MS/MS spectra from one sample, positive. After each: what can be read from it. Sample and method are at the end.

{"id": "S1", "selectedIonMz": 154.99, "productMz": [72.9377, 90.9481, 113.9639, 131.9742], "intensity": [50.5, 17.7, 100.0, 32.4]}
Reads as inorganic or metal-containing ion. RT 234 s.

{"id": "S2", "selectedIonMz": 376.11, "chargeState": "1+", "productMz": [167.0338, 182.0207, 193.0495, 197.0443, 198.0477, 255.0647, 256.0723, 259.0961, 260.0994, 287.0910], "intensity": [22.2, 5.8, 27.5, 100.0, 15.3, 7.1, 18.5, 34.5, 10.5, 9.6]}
Ion C19H19O8+, likely [M+H]+ of C19H18O8; structure open. The selected precursor is its M+1 isotope peak. RT 239 s.

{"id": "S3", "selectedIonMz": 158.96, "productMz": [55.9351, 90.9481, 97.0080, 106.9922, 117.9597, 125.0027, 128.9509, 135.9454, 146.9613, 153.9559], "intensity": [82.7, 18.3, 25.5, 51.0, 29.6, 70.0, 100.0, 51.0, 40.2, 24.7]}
Reads as inorganic or metal-containing ion. RT 214 s.

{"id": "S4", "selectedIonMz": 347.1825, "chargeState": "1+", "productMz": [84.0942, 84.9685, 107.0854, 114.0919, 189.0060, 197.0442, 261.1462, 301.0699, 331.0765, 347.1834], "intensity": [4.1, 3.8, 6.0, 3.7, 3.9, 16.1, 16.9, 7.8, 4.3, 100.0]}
By mass alone: 114.0919 C6H12NO+, 107.0854 C8H11+. RT 244 s.

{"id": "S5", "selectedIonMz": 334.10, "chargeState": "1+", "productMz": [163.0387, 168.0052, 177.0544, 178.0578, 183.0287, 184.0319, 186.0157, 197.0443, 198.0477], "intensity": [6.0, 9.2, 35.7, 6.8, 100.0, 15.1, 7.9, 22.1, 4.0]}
[M+H]+ of C17H16O7; a weak lead is COc1cc2c(c(OC)c1O)C(=O)C(O)C(c1ccc(O)cc1)O2 or something close to it. The selected precursor is its M+1 isotope peak. RT 200 s.

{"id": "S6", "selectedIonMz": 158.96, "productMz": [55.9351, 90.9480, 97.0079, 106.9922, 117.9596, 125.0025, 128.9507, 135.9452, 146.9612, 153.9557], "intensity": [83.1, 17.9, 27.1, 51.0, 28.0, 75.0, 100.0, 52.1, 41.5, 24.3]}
Reads as inorganic or metal-containing ion. RT 221 s.

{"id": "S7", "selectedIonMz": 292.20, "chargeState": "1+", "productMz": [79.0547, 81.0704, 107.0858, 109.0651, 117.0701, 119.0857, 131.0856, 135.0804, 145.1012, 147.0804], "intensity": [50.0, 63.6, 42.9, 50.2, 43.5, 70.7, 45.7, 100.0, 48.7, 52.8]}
Ion formula C18H27O3+; adduct and structure open. The selected precursor is its M+1 isotope peak. RT 242 s.

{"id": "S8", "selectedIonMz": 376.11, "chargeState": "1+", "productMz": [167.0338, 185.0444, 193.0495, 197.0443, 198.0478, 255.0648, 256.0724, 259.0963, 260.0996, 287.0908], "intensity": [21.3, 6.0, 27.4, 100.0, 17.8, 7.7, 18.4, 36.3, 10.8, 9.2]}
Ion C19H19O8+, likely [M+H]+ of C19H18O8; structure open. The selected precursor is its M+1 isotope peak. RT 242 s.

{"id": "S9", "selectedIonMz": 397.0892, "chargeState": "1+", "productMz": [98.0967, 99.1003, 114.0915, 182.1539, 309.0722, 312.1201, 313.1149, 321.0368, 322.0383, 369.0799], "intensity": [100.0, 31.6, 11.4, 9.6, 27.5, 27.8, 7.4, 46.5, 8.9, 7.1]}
By mass alone: 114.0915 C6H12NO+, 98.0967 C6H12N+. RT 243 s.

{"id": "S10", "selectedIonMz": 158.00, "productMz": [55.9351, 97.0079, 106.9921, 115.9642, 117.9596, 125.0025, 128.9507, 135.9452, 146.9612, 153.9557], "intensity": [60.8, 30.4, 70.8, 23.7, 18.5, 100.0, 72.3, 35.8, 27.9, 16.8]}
Reads as inorganic or metal-containing ion. RT 221 s.

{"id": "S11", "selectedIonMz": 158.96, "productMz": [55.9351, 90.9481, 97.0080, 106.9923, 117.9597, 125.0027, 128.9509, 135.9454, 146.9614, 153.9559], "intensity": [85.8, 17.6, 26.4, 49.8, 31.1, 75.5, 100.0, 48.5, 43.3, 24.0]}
Reads as inorganic or metal-containing ion. RT 230 s.

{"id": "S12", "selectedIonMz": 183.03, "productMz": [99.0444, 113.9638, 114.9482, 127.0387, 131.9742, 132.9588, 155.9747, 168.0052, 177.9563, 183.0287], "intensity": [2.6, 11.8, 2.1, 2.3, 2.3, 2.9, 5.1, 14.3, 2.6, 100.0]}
By mass alone: 127.0387 C6H7O3+. RT 200 s.

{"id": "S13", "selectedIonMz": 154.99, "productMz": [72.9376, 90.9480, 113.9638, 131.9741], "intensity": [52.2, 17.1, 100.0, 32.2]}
Reads as inorganic or metal-containing ion. RT 222 s.

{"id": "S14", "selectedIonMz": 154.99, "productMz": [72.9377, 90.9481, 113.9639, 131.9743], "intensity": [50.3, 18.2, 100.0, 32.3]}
Reads as inorganic or metal-containing ion. RT 231 s.

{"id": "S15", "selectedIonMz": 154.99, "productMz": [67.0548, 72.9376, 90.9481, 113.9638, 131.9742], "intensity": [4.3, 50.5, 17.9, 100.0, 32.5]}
Reads as inorganic or metal-containing ion. RT 219 s.

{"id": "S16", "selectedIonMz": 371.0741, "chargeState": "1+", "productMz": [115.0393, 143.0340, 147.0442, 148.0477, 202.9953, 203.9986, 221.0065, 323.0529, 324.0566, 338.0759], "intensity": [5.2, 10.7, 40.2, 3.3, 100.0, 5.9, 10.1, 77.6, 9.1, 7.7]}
By mass alone: 143.0340 C6H7O4+, 115.0393 C5H7O3+. RT 229 s.

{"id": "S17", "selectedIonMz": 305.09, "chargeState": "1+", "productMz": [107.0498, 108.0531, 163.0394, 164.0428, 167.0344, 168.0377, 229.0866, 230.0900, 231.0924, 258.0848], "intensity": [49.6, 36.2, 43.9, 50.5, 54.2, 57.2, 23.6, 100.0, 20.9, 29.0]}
By mass alone: 107.0498 C7H7O+. RT 208 s.

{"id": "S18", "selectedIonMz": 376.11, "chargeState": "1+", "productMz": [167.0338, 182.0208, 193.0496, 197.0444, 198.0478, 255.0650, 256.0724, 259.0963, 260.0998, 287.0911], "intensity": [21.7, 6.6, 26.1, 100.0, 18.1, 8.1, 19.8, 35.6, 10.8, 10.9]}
Ion C19H19O8+, likely [M+H]+ of C19H18O8; structure open. The selected precursor is its M+1 isotope peak. RT 235 s.

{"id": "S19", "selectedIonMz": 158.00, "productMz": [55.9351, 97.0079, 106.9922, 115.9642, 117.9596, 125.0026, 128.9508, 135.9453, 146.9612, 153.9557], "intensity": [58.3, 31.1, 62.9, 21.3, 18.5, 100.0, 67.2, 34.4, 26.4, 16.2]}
Reads as inorganic or metal-containing ion. RT 217 s.

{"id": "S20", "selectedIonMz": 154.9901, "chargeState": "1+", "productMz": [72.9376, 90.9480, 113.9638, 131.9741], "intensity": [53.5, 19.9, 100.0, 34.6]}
Reads as inorganic or metal-containing ion. RT 200 s.

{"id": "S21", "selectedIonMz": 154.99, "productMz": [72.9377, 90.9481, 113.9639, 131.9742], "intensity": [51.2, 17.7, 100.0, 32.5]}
Reads as inorganic or metal-containing ion. RT 241 s.

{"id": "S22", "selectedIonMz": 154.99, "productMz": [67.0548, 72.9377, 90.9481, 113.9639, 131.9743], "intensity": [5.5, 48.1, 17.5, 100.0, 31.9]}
Reads as inorganic or metal-containing ion. RT 215 s.

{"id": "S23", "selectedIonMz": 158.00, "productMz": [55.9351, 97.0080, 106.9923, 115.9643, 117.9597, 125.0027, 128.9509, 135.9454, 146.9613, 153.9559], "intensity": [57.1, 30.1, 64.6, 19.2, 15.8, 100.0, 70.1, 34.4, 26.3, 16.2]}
Reads as inorganic or metal-containing ion. RT 212 s.

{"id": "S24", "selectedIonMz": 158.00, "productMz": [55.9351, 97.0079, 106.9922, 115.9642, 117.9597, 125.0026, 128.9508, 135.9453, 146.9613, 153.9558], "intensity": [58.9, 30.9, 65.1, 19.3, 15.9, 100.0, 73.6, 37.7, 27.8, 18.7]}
Reads as inorganic or metal-containing ion. RT 201 s.

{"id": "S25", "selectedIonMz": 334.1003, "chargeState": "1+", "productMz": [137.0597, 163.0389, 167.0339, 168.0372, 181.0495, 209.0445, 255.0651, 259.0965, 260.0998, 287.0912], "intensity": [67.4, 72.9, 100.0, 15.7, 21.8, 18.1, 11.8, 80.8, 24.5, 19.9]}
Likely calcium adduct ion: CaC12H24NO5S+. RT 214 s.

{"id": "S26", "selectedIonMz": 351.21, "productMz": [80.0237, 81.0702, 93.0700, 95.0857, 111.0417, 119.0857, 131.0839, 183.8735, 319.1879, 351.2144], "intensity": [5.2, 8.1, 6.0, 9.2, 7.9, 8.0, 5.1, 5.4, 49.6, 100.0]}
By mass alone: 119.0857 C9H11+, 95.0857 C7H11+, 93.0700 C7H9+, 81.0702 C6H9+. RT 220 s.

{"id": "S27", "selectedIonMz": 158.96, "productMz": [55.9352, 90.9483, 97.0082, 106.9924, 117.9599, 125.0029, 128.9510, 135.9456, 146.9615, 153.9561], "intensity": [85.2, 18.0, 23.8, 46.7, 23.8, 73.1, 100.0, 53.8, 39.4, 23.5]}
Reads as inorganic or metal-containing ion. RT 210 s.

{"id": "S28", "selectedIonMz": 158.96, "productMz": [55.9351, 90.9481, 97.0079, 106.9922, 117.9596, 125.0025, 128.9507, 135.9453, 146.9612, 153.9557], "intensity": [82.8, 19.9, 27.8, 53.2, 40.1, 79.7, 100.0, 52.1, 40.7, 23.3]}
Reads as inorganic or metal-containing ion. RT 244 s.

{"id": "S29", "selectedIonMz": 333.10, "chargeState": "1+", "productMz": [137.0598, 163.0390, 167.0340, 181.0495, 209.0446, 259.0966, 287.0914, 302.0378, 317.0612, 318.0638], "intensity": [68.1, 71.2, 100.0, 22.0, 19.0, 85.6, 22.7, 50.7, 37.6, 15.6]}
Unknown. RT 213 s.

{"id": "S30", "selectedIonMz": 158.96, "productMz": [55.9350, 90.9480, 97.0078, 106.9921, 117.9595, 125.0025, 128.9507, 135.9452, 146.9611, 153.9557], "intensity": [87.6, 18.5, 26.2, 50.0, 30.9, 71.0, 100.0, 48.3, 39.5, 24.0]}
Reads as inorganic or metal-containing ion. RT 218 s.

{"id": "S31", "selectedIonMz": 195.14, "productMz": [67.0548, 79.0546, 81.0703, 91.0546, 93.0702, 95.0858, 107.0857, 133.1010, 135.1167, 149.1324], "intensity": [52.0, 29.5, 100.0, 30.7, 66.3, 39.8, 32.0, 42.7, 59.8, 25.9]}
By mass alone: 107.0857 C8H11+, 95.0858 C7H11+, 93.0702 C7H9+, 91.0546 C7H7+, 81.0703 C6H9+, 79.0546 C6H7+, 67.0548 C5H7+. Commonly read as 91.0546 (benzyl or tropylium), though other structures fit. RT 218 s.

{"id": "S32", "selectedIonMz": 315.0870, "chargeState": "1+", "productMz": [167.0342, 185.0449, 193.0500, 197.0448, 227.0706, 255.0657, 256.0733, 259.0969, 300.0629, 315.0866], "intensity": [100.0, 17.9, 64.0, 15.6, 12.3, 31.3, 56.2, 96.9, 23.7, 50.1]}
No confident match or formula. RT 239 s.

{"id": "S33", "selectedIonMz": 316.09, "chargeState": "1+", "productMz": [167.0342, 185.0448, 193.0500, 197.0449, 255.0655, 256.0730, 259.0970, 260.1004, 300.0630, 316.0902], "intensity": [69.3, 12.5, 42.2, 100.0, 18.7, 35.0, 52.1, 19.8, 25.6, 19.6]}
Ion C17H15O6+, likely [M+H]+ of C17H14O6; structure open. The selected precursor is its M+1 isotope peak. RT 237 s.

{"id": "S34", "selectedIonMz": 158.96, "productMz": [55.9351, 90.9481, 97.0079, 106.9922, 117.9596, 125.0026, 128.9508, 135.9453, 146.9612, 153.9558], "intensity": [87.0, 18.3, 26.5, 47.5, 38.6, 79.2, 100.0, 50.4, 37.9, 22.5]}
Reads as inorganic or metal-containing ion. RT 241 s.

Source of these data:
Sample origin: Euphorbiaceae
Acquired on: Q-Exactive Plus
Preparation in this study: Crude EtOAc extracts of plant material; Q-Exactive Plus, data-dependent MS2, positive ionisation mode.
Method: Q-Exactive Plus, ddMS2, positive mode
Material: plant crude extract
Extract: ethyl acetate
Setting: New Caledonia
Dataset: New Caledonian Euphorbiaceae part1
Repository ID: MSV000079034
